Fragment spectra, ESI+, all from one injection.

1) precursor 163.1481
67.055 11 C5H7+ (loss of C7H12)
69.071 13 C5H9+ (loss of C7H10)
72.938 27
79.055 20 C6H7+ (loss of C6H12)
81.071 39 C6H9+ (loss of C6H10)
83.086 13 C6H11+ (loss of C6H8)
90.948 6
93.070 26 C7H9+ (loss of C5H10)
95.049 5
95.086 38 C7H11+ (loss of C5H8)
97.102 5 C7H13+ (loss of C5H6)
100.025 8
105.034 87
107.086 76 C8H11+ (loss of C4H8)
108.959 5
113.964 77
121.102 35 C9H13+ (loss of C3H6)
131.975 53
135.117 11 C10H15+ (loss of C2H4)
139.982 5
145.102 7
163.148 100 C12H19+ (precursor)
-> Best ion formula, uncertain: C12H19+. Confidence 0.75. RT = 395 s

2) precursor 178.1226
58.066 16 C3H8N+ (loss of C8H8O)
67.055 4 C5H7+ (loss of C6H9NO)
81.070 16 C6H9+ (loss of C5H7NO)
85.119 4
91.055 15 C7H7+ (loss of C4H9NO)
95.086 11 C7H11+ (loss of C4H5NO)
109.102 4 C8H13+ (loss of C3H3NO)
119.049 56 C8H7O+ (loss of C3H9N)
119.086 4 C9H11+ (loss of C2H5NO)
121.101 7 C9H13+ (loss of C2H3NO)
128.951 9
131.975 4
135.063 4
135.117 6 C10H15+ (loss of HNCO)
146.962 5
155.975 13
161.132 6
178.123 100 C11H16NO+ (precursor)
-> Ion C11H16NO+, likely [M]+ of C11H16NO; structure open. Confidence 0.85. RT = 432 s.
Chance of each structure for C11H16NO [M]+: (2-formylphenyl)methyl-trimethylazanium, C[N+](C)(C)Cc1ccccc1C=O, p=0.35; trimethyl(phenacyl)azanium, C[N+](C)(C)CC(=O)c1ccccc1, p=0.14; (3-formylphenyl)methyl-trimethylazanium, C[N+](C)(C)Cc1cccc(C=O)c1, p=0.12; (4-formylphenyl)methyl-trimethylazanium, C[N+](C)(C)Cc1ccc(C=O)cc1, p=0.10; something else, p=0.29

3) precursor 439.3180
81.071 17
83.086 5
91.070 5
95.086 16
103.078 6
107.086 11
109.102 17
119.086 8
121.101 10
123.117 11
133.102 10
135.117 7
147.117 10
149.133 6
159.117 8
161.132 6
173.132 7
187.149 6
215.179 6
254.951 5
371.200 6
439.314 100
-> Low-mass fragments fit 161.132 C12H17+, 159.117 C12H15+, 149.133 C11H17+, 147.117 C11H15+, 135.117 C10H15+, 133.102 C10H13+, 123.117 C9H15+, 121.101 C9H13+, 119.086 C9H11+, 109.102 C8H13+, 107.086 C8H11+, 95.086 C7H11+, 81.071 C6H9+. Candidate ion formulas, none certain: C22H48O6P+ (75% of fragment height). RT = 433 s

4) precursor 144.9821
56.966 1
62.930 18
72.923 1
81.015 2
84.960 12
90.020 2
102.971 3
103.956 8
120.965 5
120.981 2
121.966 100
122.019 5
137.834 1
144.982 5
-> Reads as inorganic or metal-containing ion. Confidence 0.80. RT = 435 s

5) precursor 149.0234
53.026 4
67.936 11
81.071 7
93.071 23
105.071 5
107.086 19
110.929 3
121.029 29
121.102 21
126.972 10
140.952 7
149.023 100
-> Best ion formula, uncertain: C8H5O3+. RT = 433 s

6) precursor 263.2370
57.071 26 C4H9+
67.055 36 C5H7+ (loss of C13H24O)
69.071 19 C5H9+ (loss of C13H22O)
71.086 25 C5H11+ (loss of C13H20O)
81.071 77 C6H9+ (loss of C12H22O)
83.086 14 C6H11+ (loss of C12H20O)
93.070 16 C7H9+ (loss of C11H22O)
95.086 61 C7H11+ (loss of C11H20O)
107.086 22 C8H11+ (loss of C10H20O)
109.102 45 C8H13+ (loss of C10H18O)
119.086 19 C9H11+ (loss of C9H20O)
121.102 22 C9H13+ (loss of C9H18O)
123.117 26 C9H15+ (loss of C9H16O)
133.101 29 C10H13+ (loss of C8H18O)
135.117 17 C10H15+ (loss of C8H16O)
141.127 15 C9H17O+ (loss of C9H14)
147.117 19 C11H15+ (loss of C7H16O)
149.133 19 C11H17+ (loss of C7H14O)
161.133 17 C12H17+ (loss of C6H14O)
163.148 14 C12H19+ (loss of C6H12O)
245.226 55 C18H29+ (loss of H2O)
263.237 100 C18H31O+ (precursor)
-> Composition C18H31O+; not identified further. Class: Fatty Acyls. Confidence 1.00. RT = 425 s

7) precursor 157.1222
55.055 24 C4H7+ (loss of C5H10O2)
57.071 8 C4H9+ (loss of C5H8O2)
69.071 67 C5H9+ (loss of C4H8O2)
74.938 31
79.055 9 C6H7+ (loss of C3H10O2)
81.071 30 C6H9+ (loss of C3H8O2)
92.949 12
93.071 21 C7H9+ (loss of C2H8O2)
95.086 19 C7H11+ (loss of C2H6O2)
96.089 7
97.065 13 C6H9O+ (loss of C3H8O)
97.102 32 C7H13+ (loss of C2H4O2)
102.092 7
110.106 4
111.117 7 C8H15+ (loss of CH2O2)
115.964 100
121.080 5
121.102 31 C9H13+ (loss of 2 H2O)
133.975 56
139.112 29 C9H15O+ (loss of H2O)
142.077 7
-> Ion C9H17O2+, likely [M+H]+ of C9H16O2; structure open. Confidence 0.87. RT = 429 s.
Chance of each structure for C9H16O2 [M+H]+: Delta-nonalactone, CCCCC1CCCC(=O)O1, p=0.10; Allyl hexanoate, C=CCOC(=O)CCCCC, p=0.08; Hept-trans-2-en-1-yl acetate, CCCCC=CCOC(C)=O, p=0.06; 8-ethyloxocan-2-one, CCC1CCCCCC(=O)O1, p=0.06; -Nonanolactone, CCCCCC1CCC(=O)O1, p=0.05; something else, p=0.65

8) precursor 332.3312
58.066 16 C3H8N+
78.963 5
91.055 40 C7H7+
118.085 5
119.086 32 C9H11+
120.089 4
162.031 5
186.900 5
240.269 15 C16H34N+ (loss of C7H8)
332.331 100 C23H42N+ (precursor)
-> Best ion formula, uncertain: C23H42N+. Confidence 0.79. RT = 425 s.
Chance of each structure for C23H42N [M]+: dodecyl-[(4-ethylphenyl)methyl]-dimethylazanium, CCCCCCCCCCCC[N+](C)(C)Cc1ccc(CC)cc1, p=0.27; Benzyl-dimethyl-tetradecylammonium, CCCCCCCCCCCCCC[N+](C)(C)Cc1ccccc1, p=0.08; dodecyl-dimethyl-(1-phenylpropan-2-yl)azanium, CCCCCCCCCCCC[N+](C)(C)C(C)Cc1ccccc1, p=0.06; something else, p=0.59

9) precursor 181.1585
55.055 42 C4H7+ (loss of C8H14O)
57.071 9 C4H9+ (loss of C8H12O)
67.055 18 C5H7+ (loss of C7H14O)
69.071 44 C5H9+ (loss of C7H12O)
71.050 14 C4H7O+ (loss of C8H14)
81.071 47 C6H9+ (loss of C6H12O)
83.050 14 C5H7O+ (loss of C7H14)
83.086 64 C6H11+ (loss of C6H10O)
93.070 25 C7H9+ (loss of C5H12O)
95.086 34 C7H11+ (loss of C5H10O)
97.065 25 C6H9O+ (loss of C6H12)
97.102 46 C7H13+ (loss of C5H8O)
107.086 44 C8H11+ (loss of C4H10O)
109.102 17 C8H13+ (loss of C4H8O)
111.081 16 C7H11O+ (loss of C5H10)
116.972 21
121.101 32 C9H13+ (loss of C3H8O)
123.117 12 C9H15+ (loss of C3H6O)
125.097 12 C8H13O+ (loss of C4H8)
140.068 23
163.148 85 C12H19+ (loss of H2O)
181.159 100 C12H21O+ (precursor)
-> [M+H-H2O]+ of C12H22O2; probably 5-Dodecanolide, CCCCCCCC1CCCC(=O)O1 or a near isomer. Confidence 0.73. RT = 416 s

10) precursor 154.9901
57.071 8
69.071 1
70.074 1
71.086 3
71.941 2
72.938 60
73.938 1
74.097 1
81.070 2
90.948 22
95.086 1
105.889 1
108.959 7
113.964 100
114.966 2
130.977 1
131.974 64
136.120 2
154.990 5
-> Reads as inorganic or metal-containing ion. Confidence 0.80. RT = 415 s

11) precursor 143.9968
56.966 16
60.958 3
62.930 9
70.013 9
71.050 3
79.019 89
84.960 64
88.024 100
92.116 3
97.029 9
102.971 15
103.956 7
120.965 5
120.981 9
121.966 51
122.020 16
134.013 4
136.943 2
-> Low-mass fragments fit 97.029 C5H5O2+, 79.019 C5H3O+. RT = 399 s

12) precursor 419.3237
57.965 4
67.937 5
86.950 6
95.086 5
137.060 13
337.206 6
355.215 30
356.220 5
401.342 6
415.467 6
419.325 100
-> Best ion formula, uncertain: C23H44N2NaO3+. Another ion of the same compound would help confirm this. RT = 431 s

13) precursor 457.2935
53.029 2
81.070 4 C6H9+
95.086 4 C7H11+
109.101 5 C8H13+
115.037 82 C3H8NaO3+
116.040 12
117.041 4
121.101 7 C9H13+
123.117 4 C9H15+
147.117 4 C11H15+
213.013 3
457.292 100 C26H42NaO5+ (precursor)
-> Best ion formula, uncertain: C26H42NaO5+. A better scan would help confirm this. Confidence 0.78. RT = 419 s

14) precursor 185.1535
55.055 39 C4H7+ (loss of C7H14O2)
57.071 23 C4H9+ (loss of C7H12O2)
67.055 14 C5H7+ (loss of C6H14O2)
69.071 100 C5H9+ (loss of C6H12O2)
71.050 11 C4H7O+ (loss of C7H14O)
71.086 18 C5H11+ (loss of C6H10O2)
81.070 27 C6H9+ (loss of C5H12O2)
83.086 87 C6H11+ (loss of C5H10O2)
84.960 10
93.070 44 C7H9+ (loss of C4H12O2)
95.086 18 C7H11+ (loss of C4H10O2)
97.065 26 C6H9O+ (loss of C5H12O)
97.102 26 C7H13+ (loss of C4H8O2)
107.086 40 C8H11+ (loss of C3H10O2)
109.102 16 C8H13+ (loss of C3H8O2)
111.081 23 C7H11O+ (loss of C4H10O)
121.101 26 C9H13+ (loss of C2H8O2)
123.117 6 C9H15+ (loss of C2H6O2)
125.096 12 C8H13O+ (loss of C3H8O)
125.133 11 C9H17+ (loss of C2H4O2)
149.133 98 C11H17+ (loss of 2 H2O)
167.143 35 C11H19O+ (loss of H2O)
-> [M+H]+ of C11H20O2; probably delta-Undecalactone, CCCCCCC1CCCC(=O)O1 or a near isomer. Confidence 0.80. RT = 417 s.
Chance of each structure: delta-Undecalactone, CCCCCCC1CCCC(=O)O1 as [M+H]+, p=0.31; 11-hydroxyundecanoic acid, O=C(O)CCCCCCCCCCO as [M+H-H2O]+, p=0.06; CCCCCCC1(C)CCC(=O)O1 as [M+H]+, p=0.04; something else, p=0.59

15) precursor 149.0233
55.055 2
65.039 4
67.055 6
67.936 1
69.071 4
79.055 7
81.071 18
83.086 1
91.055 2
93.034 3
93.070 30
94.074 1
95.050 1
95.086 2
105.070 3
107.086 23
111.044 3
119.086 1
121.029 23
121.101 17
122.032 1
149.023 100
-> Composition C8H5O3+; not identified further. RT = 402 s

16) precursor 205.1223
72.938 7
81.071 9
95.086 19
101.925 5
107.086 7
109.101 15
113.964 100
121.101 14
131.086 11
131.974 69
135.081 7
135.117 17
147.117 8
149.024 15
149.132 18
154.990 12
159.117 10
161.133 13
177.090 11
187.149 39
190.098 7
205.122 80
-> Best ion formula, uncertain: C13H17O2+. RT = 407 s

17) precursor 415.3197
57.071 4 C4H9+
69.071 4 C5H9+
81.070 7 C6H9+
83.086 11 C6H11+
93.070 5 C7H9+
95.086 8 C7H11+
97.102 4 C7H13+
107.086 5 C8H11+
109.102 5 C8H13+
119.086 4 C9H11+
143.070 4 C7H11O3+
161.133 4 C12H17+
173.133 5 C13H17+
247.133 5 C15H19O3+ (loss of C12H24)
261.182 4
275.165 15 C17H23O3+ (loss of C10H20)
285.184 4
289.216 27
369.314 6
373.311 5 C25H41O2+ (loss of C2H2O)
397.309 6
415.321 100 C27H43O3+ (precursor)
-> Composition C27H43O3+; not identified further. Confidence 0.99. RT = 428 s.
Chance of each structure for C27H42O3 [M+H]+: CCCCCCC(C)(C)c1cc2c(c3c1CCCO3)C1CC(O)CCC1C(C)(C)O2, p=0.06; CCCCCCC(C)(C)c1cc(OC(C)C)c2c(c1)OC(C)(C)C1CCC(=O)CC21, p=0.06; C=C(CCC(C)C1CCC2=C3OC(=O)C4CC(O)CCC4(C)C3CCC21C)C(C)C, p=0.05; something else, p=0.83

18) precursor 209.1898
55.055 31 C4H7+ (loss of C10H18O)
56.966 22
57.071 19 C4H9+ (loss of C10H16O)
67.055 30 C5H7+ (loss of C9H18O)
69.071 95 C5H9+ (loss of C9H16O)
71.050 13 C4H7O+ (loss of C10H18)
81.071 45 C6H9+ (loss of C8H16O)
83.086 49 C6H11+ (loss of C8H14O)
93.070 25 C7H9+ (loss of C7H16O)
95.086 57 C7H11+ (loss of C7H14O)
97.102 41 C7H13+ (loss of C7H12O)
107.086 29 C8H11+ (loss of C6H14O)
109.102 49 C8H13+ (loss of C6H12O)
111.081 20 C7H11O+ (loss of C7H14)
111.117 30 C8H15+ (loss of C6H10O)
117.960 20
121.101 57 C9H13+ (loss of C5H12O)
123.117 16 C9H15+ (loss of C5H10O)
135.117 68 C10H15+ (loss of C4H10O)
149.132 29 C11H17+ (loss of C3H8O)
191.179 78 C14H23+ (loss of H2O)
209.190 100 C14H25O+ (precursor)
-> Ion C14H25O+, likely [M+H-H2O]+ of C14H26O2; structure open. Class: Fatty Acyls. Confidence 0.89. RT = 418 s

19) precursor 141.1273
53.003 2
55.055 5 C4H7+ (loss of C5H10O)
56.943 2
57.071 100 C4H9+ (loss of C5H8O)
58.074 3
59.931 5
67.055 11 C5H7+ (loss of C4H10O)
71.086 50 C5H11+ (loss of C4H6O)
72.938 4
74.097 15
75.100 8
79.055 4
81.071 28 C6H9+ (loss of C3H8O)
82.074 2
90.948 2
95.086 12 C7H11+ (loss of C2H6O)
100.957 2
113.964 11
114.090 2
116.972 4
118.968 33
131.975 5
-> Composition C9H17O+; not identified further. Confidence 1.00. RT = 429 s.
Chance of each structure for C9H18O2 [M+H-H2O]+: Perlargonic acid, CCCCCCCCC(=O)O, p=0.30; something else, p=0.70

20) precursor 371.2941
81.071 25 C6H9+
91.058 35
93.070 14 C7H9+
95.086 27 C7H11+
107.086 18 C8H11+
109.102 23 C8H13+
119.086 14 C9H11+
121.102 18 C9H13+
133.101 18 C10H13+
135.117 27 C10H15+
147.117 22 C11H15+
149.133 21 C11H17+
161.132 19 C12H17+
175.148 15 C13H19+ (loss of C12H20O2)
201.164 12 C15H21+ (loss of C10H18O2)
215.179 19 C16H23+ (loss of C9H16O2)
235.169 15 C15H23O2+ (loss of C10H16)
261.185 14 C17H25O2+ (loss of C8H14)
275.200 12 C18H27O2+ (loss of C7H12)
285.010 14
339.268 12 C24H35O+ (loss of CH4O)
371.295 100 C25H39O2+ (precursor)
-> Composition C25H39O2+; not identified further. Class: Steroids and steroid derivatives. Confidence 1.00. RT = 405 s

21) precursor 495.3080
57.034 3
57.071 3
69.071 6 C5H9+
81.066 2
81.071 10 C6H9+
83.086 8 C6H11+
95.086 12 C7H11+
97.102 8 C7H13+
98.985 69 H4O4P+
109.102 11 C8H13+
123.117 4
155.010 100 C3H8O5P+
173.021 28 C3H10O6P+
229.047 13 C6H14O7P+
255.216 3
284.333 3
328.185 3
382.458 3
427.280 3
491.537 3
-> Ion C24H48O8P+, likely [M+H]+ of C24H47O8P; structure open. Class: Glycerophospholipids. Confidence 0.99. RT = 407 s

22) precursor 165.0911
67.055 6 C5H7+ (loss of C5H6O2)
81.070 5 C6H9+ (loss of C4H4O2)
83.061 3
91.054 1 C7H7+ (loss of C3H6O2)
95.086 2 C7H11+ (loss of C3H2O2)
107.061 5
109.102 12 C8H13+ (loss of C2O2)
113.964 2
115.964 9
116.972 4
119.086 7 C9H11+ (loss of CH2O2)
120.081 1
122.073 4 C8H10O+•
124.087 8
131.974 1
132.976 1
133.974 5
137.096 29 C9H13O+ (loss of CO)
138.100 1
142.967 2
148.087 5
165.091 100 C10H13O2+ (precursor)
-> Tentatively Duroquinone, CC1=C(C)C(=O)C(C)=C(C)C1=O or a related isomer (C10H12O2, [M+H]+). Confidence 0.52. RT = 422 s.
Chance of each structure for C10H12O2 [M+H]+: Duroquinone, CC1=C(C)C(=O)C(C)=C(C)C1=O, p=0.41; CC1=C2CCC(C)C=C2OC1=O, p=0.06; something else, p=0.53

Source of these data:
Organism or sample type: Rattus norvegicus
Instrument: Q Exactive
Sample metadata: material: feces; treatment: control diet; latitude and longitude as deposited: 42.06 N, 87.67 W; method: C18 reverse phase, positive mode, Q Exactive; strain: Sprague Dawley; time: time point 3; extract: methanol-water methanol-water (1:1); sleep: sleep deprivation
Study: ONR Primary - Stool and Plasma
